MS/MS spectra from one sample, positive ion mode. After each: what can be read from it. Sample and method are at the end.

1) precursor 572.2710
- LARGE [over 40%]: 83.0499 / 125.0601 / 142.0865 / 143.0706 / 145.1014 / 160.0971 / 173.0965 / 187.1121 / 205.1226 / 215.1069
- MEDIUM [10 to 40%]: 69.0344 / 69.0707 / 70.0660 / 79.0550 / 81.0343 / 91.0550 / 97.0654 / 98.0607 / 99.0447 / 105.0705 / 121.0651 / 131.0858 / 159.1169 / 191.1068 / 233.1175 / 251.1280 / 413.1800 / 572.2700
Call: Ranked ion formulas (unconfirmed): C27H42NO12+ (score 0.89, explains 89%). Assuming C27H42NO12+: fragments: 251.1280 C14H19O4+, 233.1175 C14H17O3+, 215.1069 C14H15O2+, 205.1226 C13H17O2+, 191.1068 C12H15O2+, 187.1121 C13H15O+, 173.0965 C12H13O+, 160.0971 C7H14NO3+, 159.1169 C12H15+, 145.1014 C11H13+, 143.0706 C7H11O3+, 142.0865 C7H12NO2+, 131.0858 C10H11+, 125.0601 C7H9O2+, 121.0651 C8H9O+, 105.0705 C8H9+, 99.0447 C5H7O2+, 98.0607 C5H8NO+, 97.0654 C6H9O+, 91.0550 C7H7+, 83.0499 C5H7O+, 81.0343 C5H5O+, 79.0550 C6H7+, 70.0660 C4H8N+, 69.0707 C5H9+, 69.0344 C4H5O+. CE 27.5.

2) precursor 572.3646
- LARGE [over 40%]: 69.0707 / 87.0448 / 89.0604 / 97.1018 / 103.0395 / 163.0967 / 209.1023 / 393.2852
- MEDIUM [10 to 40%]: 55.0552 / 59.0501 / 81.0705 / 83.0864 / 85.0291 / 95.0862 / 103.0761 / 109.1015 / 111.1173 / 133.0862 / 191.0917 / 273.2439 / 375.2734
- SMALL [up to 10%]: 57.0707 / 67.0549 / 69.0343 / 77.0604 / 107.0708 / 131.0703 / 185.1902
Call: Ion formula probably C26H54NO12+. CE 27.5.
Fragment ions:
55.0552: C4H7+
57.0707: C4H9+
59.0501: C3H7O+
67.0549: C5H7+
69.0343: C4H5O+
69.0707: C5H9+
77.0604: C3H9O2+
81.0705: C6H9+
83.0864: C6H11+
85.0291: C4H5O2+
87.0448: C4H7O2+
89.0604: C4H9O2+
95.0862: C7H11+
97.1018: C7H13+
103.0395: C4H7O3+
103.0761: C5H11O2+
107.0708: C4H11O3+
109.1015: C8H13+
111.1173: C8H15+
131.0703: C6H11O3+
133.0862: C6H13O3+
163.0967: C7H15O4+
185.1902: C12H25O+
191.0917: C8H15O5+
209.1023: C8H17O6+
273.2439: C16H33O3+
393.2852: C20H41O7+ loss of C6H13NO5

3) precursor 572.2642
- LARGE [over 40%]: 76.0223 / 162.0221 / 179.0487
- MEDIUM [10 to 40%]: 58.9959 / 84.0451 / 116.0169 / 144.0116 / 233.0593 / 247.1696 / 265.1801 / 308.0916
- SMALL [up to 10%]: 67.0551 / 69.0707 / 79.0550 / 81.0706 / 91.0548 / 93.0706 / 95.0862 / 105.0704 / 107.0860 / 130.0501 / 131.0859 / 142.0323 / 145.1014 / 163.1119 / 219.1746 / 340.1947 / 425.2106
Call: Ion C26H42N3O9S+, likely [M+H]+ of C26H41N3O9S; structure open. CE 27.5.
Fragment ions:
58.9959: C2H3S+
67.0551: C5H7+
69.0707: C5H9+
76.0223: C2H6NS+
79.0550: C6H7+
81.0706: C6H9+
84.0451: C4H6NO+
91.0548: C7H7+
93.0706: C7H9+
95.0862: C7H11+
105.0704: C8H9+
107.0860: C8H11+
116.0169: C4H6NOS+
130.0501: C5H8NO3+
131.0859: C10H11+
142.0323: C6H8NOS+
144.0116: C5H6NO2S+
145.1014: C11H13+
162.0221: C5H8NO3S+
163.1119: C11H15O+
179.0487: C5H11N2O3S+
219.1746: C15H23O+
233.0593: C8H13N2O4S+
247.1696: C16H23O2+
265.1801: C16H25O3+
308.0916: C10H18N3O6S+
340.1947: C18H30NO3S+
425.2106: C21H33N2O5S+ loss of C5H9NO4

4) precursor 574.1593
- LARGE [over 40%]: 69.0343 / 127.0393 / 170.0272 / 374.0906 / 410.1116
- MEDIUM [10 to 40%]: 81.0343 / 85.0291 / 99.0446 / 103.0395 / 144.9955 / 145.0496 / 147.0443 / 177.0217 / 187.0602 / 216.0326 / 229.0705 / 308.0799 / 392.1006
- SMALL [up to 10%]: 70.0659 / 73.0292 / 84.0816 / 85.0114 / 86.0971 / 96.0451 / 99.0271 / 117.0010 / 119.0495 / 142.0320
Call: Ion formula probably C24H32NO13S+. CE 27.5.
Fragment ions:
69.0343: C4H5O+
70.0659: C4H8N+
73.0292: C3H5O2+
81.0343: C5H5O+
84.0816: C5H10N+
85.0114: C4H5S+
85.0291: C4H5O2+
86.0971: C5H12N+
96.0451: C5H6NO+
99.0271: C5H7S+
99.0446: C5H7O2+
103.0395: C4H7O3+
117.0010: C4H5O2S+
119.0495: C8H7O+
127.0393: C6H7O3+
142.0320: C6H8NOS+
144.9955: C5H5O3S+
145.0496: C6H9O4+
147.0443: C9H7O2+
170.0272: C7H8NO2S+
177.0217: C6H9O4S+
187.0602: C8H11O5+
216.0326: C8H10NO4S+
229.0705: C10H13O6+
308.0799: C11H18NO7S+
374.0906: C15H20NO8S+
410.1116: C15H24NO10S+ loss of C9H8O3

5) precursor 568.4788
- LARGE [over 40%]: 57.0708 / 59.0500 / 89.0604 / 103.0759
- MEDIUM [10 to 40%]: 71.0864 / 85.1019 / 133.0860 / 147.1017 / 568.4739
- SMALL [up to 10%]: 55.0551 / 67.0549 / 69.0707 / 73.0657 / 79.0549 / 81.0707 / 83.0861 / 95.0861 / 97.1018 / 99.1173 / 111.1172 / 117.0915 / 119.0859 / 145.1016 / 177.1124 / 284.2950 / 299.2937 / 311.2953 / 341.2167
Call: Tentatively CCCCCCCCCCCCOCC(C)OCC(C)OCC(C)OCC(C)OCCOCCOCCO or a related isomer (C30H62O8, [M+NH4]+). CE 27.5.
Fragment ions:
55.0551: C4H7+
57.0708: C4H9+
59.0500: C3H7O+
67.0549: C5H7+
69.0707: C5H9+
71.0864: C5H11+
73.0657: C4H9O+
79.0549: C6H7+
81.0707: C6H9+
83.0861: C6H11+
85.1019: C6H13+
97.1018: C7H13+
103.0759: C5H11O2+
111.1172: C8H15+
117.0915: C6H13O2+
119.0859: C9H11+
147.1017: C7H15O3+
284.2950: C18H38NO+
568.4739: C30H66NO8+ (precursor)
Ranked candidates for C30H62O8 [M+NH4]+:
0.21 CCCCCCCCCCCCOCC(C)OCC(C)OCC(C)OCC(C)OCCOCCOCCO
0.14 CCCCCCCCCCCCCOCC(C)OCC(C)OCC(C)OCCOCCOCCOCCO
0.65 something else

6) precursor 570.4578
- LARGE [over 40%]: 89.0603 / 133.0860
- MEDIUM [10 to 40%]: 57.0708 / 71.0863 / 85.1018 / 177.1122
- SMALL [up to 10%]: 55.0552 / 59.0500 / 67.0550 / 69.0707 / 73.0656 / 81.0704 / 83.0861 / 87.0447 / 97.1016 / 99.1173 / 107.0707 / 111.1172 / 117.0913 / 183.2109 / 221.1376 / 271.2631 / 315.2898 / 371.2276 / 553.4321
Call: Tentatively CCCCCCCCCCCCCOCCOCCOCCOCCOCCOCCOCCOCCO or a related isomer (C29H60O9, [M+NH4]+). CE 27.5.
Fragment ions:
57.0708: C4H9+
59.0500: C3H7O+
71.0863: C5H11+
73.0656: C4H9O+
85.1018: C6H13+
87.0447: C4H7O2+
89.0603: C4H9O2+
117.0913: C6H13O2+
133.0860: C6H13O3+
177.1122: C8H17O4+
271.2631: C17H35O2+
371.2276: C16H35O9+ loss of C13H29N
553.4321: C29H61O9+ loss of NH3
Ranked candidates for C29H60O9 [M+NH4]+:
0.41 CCCCCCCCCCCCCOCCOCCOCCOCCOCCOCCOCCOCCO
0.10 CC(C)CCCCCCCCCCOCCOCCOCCOCCOCCOCCOCCOCCO
0.49 something else

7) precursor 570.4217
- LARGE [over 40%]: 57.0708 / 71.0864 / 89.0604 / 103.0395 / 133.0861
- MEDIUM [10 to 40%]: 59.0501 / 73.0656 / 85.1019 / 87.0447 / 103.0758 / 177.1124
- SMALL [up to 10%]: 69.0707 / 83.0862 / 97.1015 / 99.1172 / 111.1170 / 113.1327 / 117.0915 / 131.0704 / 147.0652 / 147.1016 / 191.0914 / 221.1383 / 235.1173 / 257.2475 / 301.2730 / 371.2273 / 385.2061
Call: Tentatively CCCCCCCCCCCCOCCOCCOCCOCCOCCOCCOCCOCC(=O)O or a related isomer (C28H56O10, [M+NH4]+). Class: Carboxylic acids and derivatives. CE 27.5.
Fragment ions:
57.0708: C4H9+
59.0501: C3H7O+
69.0707: C5H9+
71.0864: C5H11+
73.0656: C4H9O+
83.0862: C6H11+
85.1019: C6H13+
87.0447: C4H7O2+
89.0604: C4H9O2+
97.1015: C7H13+
99.1172: C7H15+
103.0395: C4H7O3+
103.0758: C5H11O2+
111.1170: C8H15+
113.1327: C8H17+
117.0915: C6H13O2+
131.0704: C6H11O3+
133.0861: C6H13O3+
147.0652: C6H11O4+
147.1016: C7H15O3+
177.1124: C8H17O4+
191.0914: C8H15O5+
235.1173: C10H19O6+
257.2475: C16H33O2+
Ranked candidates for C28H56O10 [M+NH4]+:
0.54 CCCCCCCCCCCCOCCOCCOCCOCCOCCOCCOCCOCC(=O)O
0.46 something else

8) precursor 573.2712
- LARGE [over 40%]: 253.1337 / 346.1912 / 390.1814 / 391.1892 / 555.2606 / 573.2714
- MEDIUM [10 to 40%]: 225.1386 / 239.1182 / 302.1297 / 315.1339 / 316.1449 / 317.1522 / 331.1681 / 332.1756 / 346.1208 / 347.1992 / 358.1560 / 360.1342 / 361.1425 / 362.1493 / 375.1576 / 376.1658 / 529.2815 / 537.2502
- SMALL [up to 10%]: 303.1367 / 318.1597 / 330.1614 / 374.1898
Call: Neutral losses: 2 H2O to 537.2502, CO2 to 529.2815. Ranked ion formulas (unconfirmed): C32H37N4O6+ (score 0.39, explains 100%). CE 27.5.

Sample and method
Study organism: Lycium chinense
Mass spectrometer: Q Exactive
Dataset: Reference metabolome of Lycium chinense, several tissues, redundant spectra removed
